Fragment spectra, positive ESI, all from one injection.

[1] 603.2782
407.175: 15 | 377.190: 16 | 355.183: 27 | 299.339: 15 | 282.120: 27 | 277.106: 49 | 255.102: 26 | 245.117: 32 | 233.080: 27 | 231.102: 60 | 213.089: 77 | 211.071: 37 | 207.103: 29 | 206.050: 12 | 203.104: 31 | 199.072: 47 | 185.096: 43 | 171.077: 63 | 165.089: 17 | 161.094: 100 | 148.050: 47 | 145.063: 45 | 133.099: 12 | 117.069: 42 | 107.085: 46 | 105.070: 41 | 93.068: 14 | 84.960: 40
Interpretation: [M+Na]+ of C30H44O11; a weak lead is CC=C(C)C(=O)OC1C(C)=C2C(C1OC(=O)CCCCCCC)C(C)(OC(C)=O)CC(O)C1(O)C2OC(=O)C1(C)O or something close to it. A better scan would help confirm this. It comes off at 207 s.
Possible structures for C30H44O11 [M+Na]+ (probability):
  CC=C(C)C(=O)OC1C(C)=C2C(C1OC(=O)CCCCCCC)C(C)(OC(C)=O)CC(O)C1(O)C2OC(=O)C1(C)O, p=0.31
  CC=C(C)C(=O)OC1C(C)=C2C(C1OC(=O)CCCCCCC)C(C)(OC(C)=O)CC1OC(=O)C(C)(O)C1(O)C2O, p=0.06
  not listed, p=0.63
Fragment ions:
  105.070: C8H9+
  107.085: C8H11+
  117.069: C9H9+
  145.063: C8H10NaO+
  148.050: C9H8O2+•
  161.094: C9H14NaO+
  165.089: C8H14NaO2+
  171.077: C10H12NaO+
  185.096: C13H13O+
  199.072: C11H12NaO2+
  203.104: C11H16NaO2+
  211.071: C12H12NaO2+
  231.102: C14H15O3+
  233.080: C13H13O4+
  245.117: C15H17O3+
  255.102: C16H15O3+
  282.120: C16H19NaO3+•
  377.190: C19H30NaO6+

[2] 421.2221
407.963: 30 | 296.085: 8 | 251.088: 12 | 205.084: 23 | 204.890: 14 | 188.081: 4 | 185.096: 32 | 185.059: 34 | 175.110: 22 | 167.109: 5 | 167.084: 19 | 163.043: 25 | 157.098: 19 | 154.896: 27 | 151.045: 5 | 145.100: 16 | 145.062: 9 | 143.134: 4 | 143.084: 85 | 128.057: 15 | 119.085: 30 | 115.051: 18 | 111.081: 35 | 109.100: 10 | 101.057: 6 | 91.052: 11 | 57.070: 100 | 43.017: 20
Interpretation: Best ion formula, uncertain: C23H33O7+. A better scan would help confirm this. It comes off at 207 s.
Fragment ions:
  43.017: C2H3O+
  57.070: C4H9+
  109.100: C8H13+
  111.081: C7H11O+
  119.085: C9H11+
  143.084: C11H11+
  145.100: C11H13+
  167.084: C13H11+
  175.110: C12H15O+
  185.059: C12H9O2+
  185.096: C13H13O+
  205.084: C12H13O3+

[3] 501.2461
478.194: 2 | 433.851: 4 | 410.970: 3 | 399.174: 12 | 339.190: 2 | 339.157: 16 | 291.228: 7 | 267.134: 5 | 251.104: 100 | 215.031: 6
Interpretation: Formula candidates: C26H38NaO8+ 0.33. It comes off at 208 s.

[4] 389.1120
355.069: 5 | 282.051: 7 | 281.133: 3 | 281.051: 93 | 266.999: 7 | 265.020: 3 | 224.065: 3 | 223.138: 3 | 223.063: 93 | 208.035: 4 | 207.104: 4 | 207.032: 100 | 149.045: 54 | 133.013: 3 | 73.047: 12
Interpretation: Likely siloxane background ion. It comes off at 209 s.

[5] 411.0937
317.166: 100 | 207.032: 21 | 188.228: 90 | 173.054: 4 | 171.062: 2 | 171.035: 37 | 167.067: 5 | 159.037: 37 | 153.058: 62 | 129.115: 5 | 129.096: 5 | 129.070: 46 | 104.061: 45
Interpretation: Likely siloxane background ion. A better scan would help confirm this. It comes off at 209 s.

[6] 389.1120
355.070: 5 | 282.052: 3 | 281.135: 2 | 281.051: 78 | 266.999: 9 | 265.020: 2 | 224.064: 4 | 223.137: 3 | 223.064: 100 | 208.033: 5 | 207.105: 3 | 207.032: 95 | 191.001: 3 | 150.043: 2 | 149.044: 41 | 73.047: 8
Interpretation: Likely siloxane background ion. It comes off at 211 s.

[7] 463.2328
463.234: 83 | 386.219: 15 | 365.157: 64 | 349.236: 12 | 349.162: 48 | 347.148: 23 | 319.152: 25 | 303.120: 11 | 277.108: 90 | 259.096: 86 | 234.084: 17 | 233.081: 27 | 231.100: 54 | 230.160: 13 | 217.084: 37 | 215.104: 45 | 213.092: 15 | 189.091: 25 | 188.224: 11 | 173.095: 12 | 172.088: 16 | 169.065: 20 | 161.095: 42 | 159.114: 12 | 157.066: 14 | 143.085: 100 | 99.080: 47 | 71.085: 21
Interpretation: Best ion formula, uncertain: C25H35O8+. A better scan would help confirm this. It comes off at 212 s.
Fragment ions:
  71.085: C5H11+
  99.080: C6H11O+
  143.085: C11H11+
  161.095: C11H13O+
  169.065: C12H9O+
  172.088: C12H12O+•
  173.095: C12H13O+
  189.091: C12H13O2+
  213.092: C14H13O2+
  217.084: C13H13O3+
  231.100: C14H15O3+
  233.081: C13H13O4+
  259.096: C15H15O4+
  277.108: C15H17O5+
  303.120: C17H19O5+
  319.152: C18H23O5+
  347.148: C19H23O6+
  349.162: C19H25O6+
  349.236: C21H33O4+
  365.157: C19H25O7+
  463.234: C25H35O8+ (precursor)

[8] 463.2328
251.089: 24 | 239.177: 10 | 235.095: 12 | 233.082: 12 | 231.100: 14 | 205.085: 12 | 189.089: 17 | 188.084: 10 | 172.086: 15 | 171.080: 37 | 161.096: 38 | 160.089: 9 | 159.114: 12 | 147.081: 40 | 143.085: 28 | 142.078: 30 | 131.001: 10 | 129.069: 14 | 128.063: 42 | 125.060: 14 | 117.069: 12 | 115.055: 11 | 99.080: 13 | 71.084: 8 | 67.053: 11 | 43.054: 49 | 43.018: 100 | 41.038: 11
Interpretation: Best ion formula, uncertain: C25H35O8+. A better scan would help confirm this. It comes off at 212 s.
Fragment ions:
  41.038: C3H5+
  43.018: C2H3O+
  43.054: C3H7+
  71.084: C5H11+
  99.080: C6H11O+
  115.055: C9H7+
  117.069: C9H9+
  125.060: C7H9O2+
  142.078: C11H10+•
  143.085: C11H11+
  147.081: C10H11O+
  161.096: C11H13O+
  171.080: C12H11O+
  205.085: C12H13O3+
  231.100: C14H15O3+
  233.082: C13H13O4+
  235.095: C13H15O4+
  239.177: C18H23+
  251.089: C13H15O5+

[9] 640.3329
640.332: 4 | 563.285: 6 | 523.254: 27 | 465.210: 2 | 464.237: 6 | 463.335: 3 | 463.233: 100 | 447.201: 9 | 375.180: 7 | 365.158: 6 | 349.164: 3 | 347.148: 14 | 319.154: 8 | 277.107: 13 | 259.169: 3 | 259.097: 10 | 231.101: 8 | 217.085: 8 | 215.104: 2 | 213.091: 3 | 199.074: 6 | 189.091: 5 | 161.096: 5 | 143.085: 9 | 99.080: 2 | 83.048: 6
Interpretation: C32H50NO12+; most likely C32H46O12 as [M+NH4]+. No structure assigned. It comes off at 213 s.
Possible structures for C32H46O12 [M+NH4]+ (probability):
  thapsigargicin, CC=C(C)C(=O)OC1C(C)=C2C(C1OC(=O)CCCCC)C(C)(OC(C)=O)CC(OC(=O)CCC)C1(O)C2OC(=O)C1(C)O, p=0.49
  not listed, p=0.51
Fragment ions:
  83.048: C5H7O+
  143.085: C11H11+
  161.096: C11H13O+
  189.091: C12H13O2+
  199.074: C13H11O2+
  217.085: C13H13O3+
  231.101: C14H15O3+
  259.097: C15H15O4+
  277.107: C15H17O5+
  319.154: C18H23O5+
  347.148: C19H23O6+
  365.158: C19H25O7+
  375.180: C21H27O6+
  447.201: C24H31O8+
  463.233: C25H35O8+
  523.254: C27H39O10+
  563.285: C30H43O10+
  640.332: C32H50NO12+ (precursor)

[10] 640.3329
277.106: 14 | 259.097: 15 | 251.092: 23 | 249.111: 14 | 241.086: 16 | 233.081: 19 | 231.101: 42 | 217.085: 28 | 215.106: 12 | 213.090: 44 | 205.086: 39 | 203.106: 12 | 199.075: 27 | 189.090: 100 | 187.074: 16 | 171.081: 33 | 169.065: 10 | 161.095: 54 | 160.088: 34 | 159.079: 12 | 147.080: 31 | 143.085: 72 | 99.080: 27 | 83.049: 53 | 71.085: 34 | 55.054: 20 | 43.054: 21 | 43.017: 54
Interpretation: [M+NH4]+ of C32H46O12; a weak lead is thapsigargicin, CC=C(C)C(=O)OC1C(C)=C2C(C1OC(=O)CCCCC)C(C)(OC(C)=O)CC(OC(=O)CCC)C1(O)C2OC(=O)C1(C)O or something close to it. It comes off at 213 s.
Possible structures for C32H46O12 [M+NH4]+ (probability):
  thapsigargicin, CC=C(C)C(=O)OC1C(C)=C2C(C1OC(=O)CCCCC)C(C)(OC(C)=O)CC(OC(=O)CCC)C1(O)C2OC(=O)C1(C)O, p=0.38
  CC=C(C)C(=O)OC1C(C)=C2C(C1OC(=O)CCCC)C(C)(OC(C)=O)CC(OC(=O)C(C)CC)C1(O)C2OC(=O)C1(C)O, p=0.07
  not listed, p=0.55
Fragment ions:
  43.017: C2H3O+
  43.054: C3H7+
  55.054: C4H7+
  71.085: C5H11+
  83.049: C5H7O+
  99.080: C6H11O+
  143.085: C11H11+
  147.080: C10H11O+
  159.079: C11H11O+
  160.088: C11H12O+•
  161.095: C11H13O+
  169.065: C12H9O+
  171.081: C12H11O+
  187.074: C12H11O2+
  189.090: C12H13O2+
  199.075: C13H11O2+
  203.106: C13H15O2+
  205.086: C12H13O3+
  213.090: C14H13O2+
  215.106: C14H15O2+
  217.085: C13H13O3+
  231.101: C14H15O3+
  233.081: C13H13O4+
  241.086: C15H13O3+
  249.111: C14H17O4+
  251.092: C13H15O5+
  259.097: C15H15O4+
  277.106: C15H17O5+

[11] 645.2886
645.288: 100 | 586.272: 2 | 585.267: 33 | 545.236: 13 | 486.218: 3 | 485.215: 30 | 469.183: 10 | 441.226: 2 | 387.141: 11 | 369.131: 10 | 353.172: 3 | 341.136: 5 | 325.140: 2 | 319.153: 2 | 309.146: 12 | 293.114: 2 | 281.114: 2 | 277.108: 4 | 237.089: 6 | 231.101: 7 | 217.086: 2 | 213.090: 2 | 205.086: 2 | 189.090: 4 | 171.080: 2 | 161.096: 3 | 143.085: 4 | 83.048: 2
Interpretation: C32H46NaO12+; most likely C32H46O12 as [M+Na]+. No structure assigned. It comes off at 213 s.
Possible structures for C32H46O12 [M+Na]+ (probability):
  thapsigargicin, CC=C(C)C(=O)OC1C(C)=C2C(C1OC(=O)CCCCC)C(C)(OC(C)=O)CC(OC(=O)CCC)C1(O)C2OC(=O)C1(C)O, p=0.43
  CC=C(C)C(=O)OC1C(C)=C2C(C1OC(=O)CCCCCCC)C(C)(OC(C)=O)CC(OC(C)=O)C1(O)C2OC(=O)C1(C)O, p=0.08
  CC=C(C)C(=O)OC1C(C)=C2C(C1OC(=O)CCCC)C(C)(OC(C)=O)CC(OC(=O)C(C)CC)C1(O)C2OC(=O)C1(C)O, p=0.05
  not listed, p=0.44
Fragment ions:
  83.048: C5H7O+
  143.085: C11H11+
  161.096: C11H13O+
  171.080: C12H11O+
  189.090: C12H13O2+
  205.086: C12H13O3+
  213.090: C14H13O2+
  217.086: C13H13O3+
  231.101: C14H15O3+
  277.108: C15H17O5+
  293.114: C17H18NaO3+
  319.153: C18H23O5+
  325.140: C18H22NaO4+
  469.183: C24H30NaO8+
  645.288: C32H46NaO12+ (precursor)

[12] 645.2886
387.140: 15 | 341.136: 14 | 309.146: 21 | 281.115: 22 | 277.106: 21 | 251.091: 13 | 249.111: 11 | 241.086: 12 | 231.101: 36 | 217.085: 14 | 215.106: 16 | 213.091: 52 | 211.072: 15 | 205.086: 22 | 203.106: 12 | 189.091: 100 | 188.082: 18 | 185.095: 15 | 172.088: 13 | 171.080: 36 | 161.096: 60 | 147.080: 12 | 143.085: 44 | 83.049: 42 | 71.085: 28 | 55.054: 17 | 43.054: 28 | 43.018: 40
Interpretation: [M+Na]+ of C32H46O12; a weak lead is thapsigargicin, CC=C(C)C(=O)OC1C(C)=C2C(C1OC(=O)CCCCC)C(C)(OC(C)=O)CC(OC(=O)CCC)C1(O)C2OC(=O)C1(C)O or something close to it. This ion alone may not settle the call. It comes off at 213 s.
Fragment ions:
  43.018: C2H3O+
  43.054: C3H7+
  55.054: C4H7+
  71.085: C5H11+
  83.049: C5H7O+
  143.085: C11H11+
  147.080: C10H11O+
  161.096: C11H13O+
  171.080: C12H11O+
  172.088: C12H12O+•
  185.095: C13H13O+
  188.082: C12H12O2+•
  189.091: C12H13O2+
  203.106: C13H15O2+
  205.086: C12H13O3+
  211.072: C12H12NaO2+
  213.091: C14H13O2+
  215.106: C14H15O2+
  217.085: C13H13O3+
  231.101: C14H15O3+
  241.086: C15H13O3+
  249.111: C14H17O4+
  251.091: C13H15O5+
  277.106: C15H17O5+

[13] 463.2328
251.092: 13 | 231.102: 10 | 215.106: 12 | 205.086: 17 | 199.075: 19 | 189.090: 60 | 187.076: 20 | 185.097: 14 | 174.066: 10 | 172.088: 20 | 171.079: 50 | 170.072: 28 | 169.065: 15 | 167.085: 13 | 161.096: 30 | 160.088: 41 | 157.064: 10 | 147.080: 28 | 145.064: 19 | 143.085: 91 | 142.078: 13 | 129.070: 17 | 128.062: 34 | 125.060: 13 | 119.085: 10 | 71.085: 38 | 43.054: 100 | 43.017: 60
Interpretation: Best ion formula, uncertain: C25H35O8+. A better scan would help confirm this. It comes off at 214 s.
Fragment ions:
  43.017: C2H3O+
  43.054: C3H7+
  71.085: C5H11+
  119.085: C9H11+
  125.060: C7H9O2+
  128.062: C10H8+•
  129.070: C10H9+
  142.078: C11H10+•
  143.085: C11H11+
  145.064: C10H9O+
  147.080: C10H11O+
  157.064: C11H9O+
  160.088: C11H12O+•
  161.096: C11H13O+
  167.085: C13H11+
  169.065: C12H9O+
  170.072: C12H10O+•
  171.079: C12H11O+
  172.088: C12H12O+•
  185.097: C13H13O+
  187.076: C12H11O2+
  189.090: C12H13O2+
  199.075: C13H11O2+
  205.086: C12H13O3+
  215.106: C14H15O2+
  231.102: C14H15O3+
  251.092: C13H15O5+

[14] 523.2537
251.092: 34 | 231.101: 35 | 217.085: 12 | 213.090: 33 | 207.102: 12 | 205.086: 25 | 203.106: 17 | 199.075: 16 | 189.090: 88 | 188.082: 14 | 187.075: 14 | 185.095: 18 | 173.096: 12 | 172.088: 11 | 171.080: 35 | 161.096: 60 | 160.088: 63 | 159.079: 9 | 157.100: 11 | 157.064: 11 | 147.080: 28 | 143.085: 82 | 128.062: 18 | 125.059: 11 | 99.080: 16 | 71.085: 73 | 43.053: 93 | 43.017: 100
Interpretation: Best ion formula, uncertain: C27H39O10+. It comes off at 215 s.
Fragment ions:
  43.017: C2H3O+
  43.053: C3H7+
  71.085: C5H11+
  99.080: C6H11O+
  125.059: C7H9O2+
  128.062: C10H8+•
  143.085: C11H11+
  147.080: C10H11O+
  157.064: C11H9O+
  157.100: C12H13+
  159.079: C11H11O+
  160.088: C11H12O+•
  161.096: C11H13O+
  171.080: C12H11O+
  172.088: C12H12O+•
  173.096: C12H13O+
  185.095: C13H13O+
  187.075: C12H11O2+
  188.082: C12H12O2+•
  189.090: C12H13O2+
  199.075: C13H11O2+
  203.106: C13H15O2+
  205.086: C12H13O3+
  207.102: C12H15O3+
  213.090: C14H13O2+
  217.085: C13H13O3+
  231.101: C14H15O3+
  251.092: C13H15O5+

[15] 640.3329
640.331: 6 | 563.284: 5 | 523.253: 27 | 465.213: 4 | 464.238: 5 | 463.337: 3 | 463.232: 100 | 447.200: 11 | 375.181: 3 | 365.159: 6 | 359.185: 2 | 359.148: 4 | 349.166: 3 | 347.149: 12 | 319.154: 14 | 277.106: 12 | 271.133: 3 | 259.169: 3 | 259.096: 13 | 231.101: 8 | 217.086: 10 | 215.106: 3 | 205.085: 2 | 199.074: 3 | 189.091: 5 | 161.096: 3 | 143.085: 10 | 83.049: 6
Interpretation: C32H50NO12+; most likely C32H46O12 as [M+NH4]+. No structure assigned. It comes off at 215 s.
Possible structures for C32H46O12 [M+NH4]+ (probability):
  thapsigargicin, CC=C(C)C(=O)OC1C(C)=C2C(C1OC(=O)CCCCC)C(C)(OC(C)=O)CC(OC(=O)CCC)C1(O)C2OC(=O)C1(C)O, p=0.49
  not listed, p=0.51
Fragment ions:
  83.049: C5H7O+
  143.085: C11H11+
  189.091: C12H13O2+
  217.086: C13H13O3+
  231.101: C14H15O3+
  259.096: C15H15O4+
  277.106: C15H17O5+
  319.154: C18H23O5+
  347.149: C19H23O6+
  365.159: C19H25O7+
  447.200: C24H31O8+
  463.232: C25H35O8+
  523.253: C27H39O10+
  563.284: C30H43O10+
  640.331: C32H50NO12+ (precursor)

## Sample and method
Source: Thapsia garganica
Preparation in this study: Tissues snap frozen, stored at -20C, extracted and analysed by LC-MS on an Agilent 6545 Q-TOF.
Dataset: Thapsia Chemical Defense
Tags: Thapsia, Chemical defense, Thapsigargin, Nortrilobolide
